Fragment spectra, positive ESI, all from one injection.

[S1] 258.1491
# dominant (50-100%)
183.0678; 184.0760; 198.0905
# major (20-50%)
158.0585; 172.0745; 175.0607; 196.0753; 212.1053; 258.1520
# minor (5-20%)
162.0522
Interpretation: Ranked ion formulas (unconfirmed): C16H20NO2+ (score 0.85, explains 60%). Top candidate: [M+H]+ of C16H19NO2. If C16H20NO2+: main product ions: 212.1053 C14H14NO+, 198.0905 C13H12NO+, 196.0753 C13H10NO+, 184.0760 C12H10NO+, 172.0745 C11H10NO+, 158.0585 C10H8NO+. Observed at 5.3 min.

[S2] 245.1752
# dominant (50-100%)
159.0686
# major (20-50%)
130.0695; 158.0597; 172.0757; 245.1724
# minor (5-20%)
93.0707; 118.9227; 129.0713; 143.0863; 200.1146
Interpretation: Not annotated. Observed at 5.6 min.

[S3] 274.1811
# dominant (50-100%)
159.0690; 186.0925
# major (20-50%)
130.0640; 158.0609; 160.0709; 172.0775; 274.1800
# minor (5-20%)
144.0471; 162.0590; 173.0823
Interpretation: Likely formula C17H23NO2 ([M+H]+, ion C17H24NO2+). Observed at 5.9 min.

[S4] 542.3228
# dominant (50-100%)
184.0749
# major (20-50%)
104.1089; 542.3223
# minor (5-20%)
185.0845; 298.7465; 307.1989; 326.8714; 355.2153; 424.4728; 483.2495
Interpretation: Best ion formula, uncertain: C28H49NO7P+. Observed at 6.6 min.

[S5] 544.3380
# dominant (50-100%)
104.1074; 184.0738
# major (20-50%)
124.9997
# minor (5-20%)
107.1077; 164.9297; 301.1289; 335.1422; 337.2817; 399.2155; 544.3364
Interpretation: Tentatively the lipid LPC 20:4 (C28H50NO7P, [M+H]+). Observed at 6.6 min.

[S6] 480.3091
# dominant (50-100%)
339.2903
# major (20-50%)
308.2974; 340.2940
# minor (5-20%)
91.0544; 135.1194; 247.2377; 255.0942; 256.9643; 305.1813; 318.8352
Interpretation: Composition C23H47NO7P+; not identified further. Observed at 6.9 min.

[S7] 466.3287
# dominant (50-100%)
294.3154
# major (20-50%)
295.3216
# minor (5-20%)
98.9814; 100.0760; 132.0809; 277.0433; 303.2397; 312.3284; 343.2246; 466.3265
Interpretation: Best ion formula, uncertain: C23H49NO6P+. Observed at 7.7 min.

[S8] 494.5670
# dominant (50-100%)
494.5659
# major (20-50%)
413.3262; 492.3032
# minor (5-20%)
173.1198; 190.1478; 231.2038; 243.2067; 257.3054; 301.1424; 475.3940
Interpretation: Best ion formula, uncertain: C34H72N+. This scan alone may not settle the call. Observed at 8.2 min.

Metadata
Species: Pseudomonas aeruginosa
MS platform: maXis
Treatment: bicarbonate
Strain: PACF08
Dataset: Bicarbonate and Pseudomonas 3D
